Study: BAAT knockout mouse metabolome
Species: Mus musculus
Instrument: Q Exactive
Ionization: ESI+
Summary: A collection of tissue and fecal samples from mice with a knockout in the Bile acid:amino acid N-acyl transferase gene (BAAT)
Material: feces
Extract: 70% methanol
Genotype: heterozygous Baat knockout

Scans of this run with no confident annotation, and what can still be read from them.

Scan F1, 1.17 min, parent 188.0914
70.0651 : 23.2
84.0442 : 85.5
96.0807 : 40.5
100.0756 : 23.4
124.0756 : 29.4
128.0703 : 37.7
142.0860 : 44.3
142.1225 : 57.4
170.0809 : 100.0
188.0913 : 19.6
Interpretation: Likely formula C8H13NO4 ([M+H]+, ion C8H14NO4+). Confidence 0.81.
Annotated peaks: 188.0913 = C8H14NO4+ (precursor); 170.0809 = C8H12NO3+ (H2O lost); 142.0860 = C7H12NO2+ (CH2O2 lost); 128.0703 = C6H10NO2+ (C2H4O2 lost); 124.0756 = C7H10NO+ (CH2O2 + H2O lost); 100.0756 = C5H10NO+ (C3H4O3 lost); 96.0807 = C6H10N+ (C2H4O4 lost); 84.0442 = C4H6NO+; 70.0651 = C4H8N+

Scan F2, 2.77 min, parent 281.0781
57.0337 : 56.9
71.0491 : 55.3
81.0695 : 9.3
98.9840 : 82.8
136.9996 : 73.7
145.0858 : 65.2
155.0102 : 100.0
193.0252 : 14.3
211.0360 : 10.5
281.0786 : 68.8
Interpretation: Tentative composition C10H18O7P+. This ion alone may not settle the call. Confidence 0.75.
Annotated peaks: 281.0786 = C10H18O7P+ (precursor); 211.0360 = C6H12O6P+ (C4H6O lost); 193.0252 = C6H10O5P+ (C4H8O2 lost); 155.0102 = C3H8O5P+; 145.0858 = C7H13O3+; 136.9996 = C3H6O4P+; 98.9840 = H4O4P+; 81.0695 = C6H9+; 71.0491 = C4H7O+; 57.0337 = C3H5O+

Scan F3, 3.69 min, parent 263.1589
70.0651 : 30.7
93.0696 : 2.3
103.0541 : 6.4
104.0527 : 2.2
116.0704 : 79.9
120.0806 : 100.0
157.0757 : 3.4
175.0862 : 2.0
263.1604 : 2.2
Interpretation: Ranked ion formulas (unconfirmed): C11H23N2O5+ (90% of fragment height). If C11H23N2O5+: fragment formulas: 120.0806 C8H10N+, 116.0704 C5H10NO2+, 103.0541 C8H7+, 70.0651 C4H8N+.

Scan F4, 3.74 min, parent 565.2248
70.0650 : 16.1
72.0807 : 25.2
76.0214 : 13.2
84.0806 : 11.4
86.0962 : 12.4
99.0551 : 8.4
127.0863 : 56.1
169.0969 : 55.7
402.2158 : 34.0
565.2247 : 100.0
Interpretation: By mass alone: 169.0969 C8H13N2O2+, 127.0863 C6H11N2O+, 99.0551 C4H7N2O+, 86.0962 C5H12N+, 84.0806 C5H10N+, 72.0807 C4H10N+, 70.0650 C4H8N+.

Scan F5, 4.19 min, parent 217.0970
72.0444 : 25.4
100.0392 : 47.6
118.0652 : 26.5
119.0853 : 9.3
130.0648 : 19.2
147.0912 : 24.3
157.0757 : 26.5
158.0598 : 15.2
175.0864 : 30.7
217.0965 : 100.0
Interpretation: Tentative composition C12H13N2O2+. Confidence 0.83.
Annotated peaks: 217.0965 = C12H13N2O2+ (precursor); 175.0864 = C10H11N2O+ (C2H2O lost); 158.0598 = C10H8NO+ (C2H5NO lost); 157.0757 = C10H9N2+ (C2H4O2 lost); 147.0912 = C9H11N2+ (C3H2O2 lost); 130.0648 = C9H8N+ (C3H5NO2 lost); 119.0853 = C9H11+ (C3H2N2O2 lost); 118.0652 = C8H8N+ (C4H5NO2 lost); 100.0392 = C4H6NO2+; 72.0444 = C3H6NO+
Structure candidates for C12H12N2O2 [M+H]+, most likely first: N-Acetyl-beta-oxotryptamine, CC(=O)NCC(=O)c1c[nH]c2ccccc12, p=0.27; C#Cc1ccccc1NC(=O)CNC(C)=O (in silico), p=0.07; not listed, p=0.66

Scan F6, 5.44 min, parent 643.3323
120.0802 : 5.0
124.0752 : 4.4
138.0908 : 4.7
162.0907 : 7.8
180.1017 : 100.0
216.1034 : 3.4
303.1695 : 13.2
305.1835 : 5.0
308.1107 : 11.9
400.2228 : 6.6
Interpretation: Likely formula C33H46N4O9 ([M+H]+, ion C33H47N4O9+). Likely class: Tetrapyrroles and derivatives. Confidence 0.77.
Annotated peaks: 400.2228 = C22H30N3O4+; 303.1695 = C17H23N2O3+; 180.1017 = C10H14NO2+; 162.0907 = C10H12NO+; 138.0908 = C8H12NO+; 124.0752 = C7H10NO+; 120.0802 = C8H10N+

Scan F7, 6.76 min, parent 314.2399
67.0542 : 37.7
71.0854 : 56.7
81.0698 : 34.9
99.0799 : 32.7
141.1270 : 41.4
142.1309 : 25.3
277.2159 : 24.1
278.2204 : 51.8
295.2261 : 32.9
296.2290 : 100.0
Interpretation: The ion is C18H33O4+. What was isolated is the M+1 isotope of that ion. Confidence 0.97.

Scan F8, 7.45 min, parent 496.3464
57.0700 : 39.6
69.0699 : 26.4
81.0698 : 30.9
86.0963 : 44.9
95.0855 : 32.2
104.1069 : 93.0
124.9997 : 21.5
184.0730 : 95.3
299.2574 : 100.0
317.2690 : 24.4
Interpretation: By mass alone: 104.1069 C5H14NO+, 95.0855 C7H11+, 86.0963 C5H12N+, 81.0698 C6H9+, 69.0699 C5H9+, 57.0700 C4H9+.

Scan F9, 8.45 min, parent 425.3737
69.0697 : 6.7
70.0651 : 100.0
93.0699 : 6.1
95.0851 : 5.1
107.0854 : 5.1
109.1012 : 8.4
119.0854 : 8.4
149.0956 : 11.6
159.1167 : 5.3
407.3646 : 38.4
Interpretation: Tentative composition C25H49N2O3+. Confidence 0.60.
Annotated peaks: 159.1167 = C12H15+; 149.0956 = C10H13O+; 119.0854 = C9H11+; 109.1012 = C8H13+; 107.0854 = C8H11+; 95.0851 = C7H11+; 93.0699 = C7H9+; 70.0651 = C4H8N+; 69.0697 = C5H9+
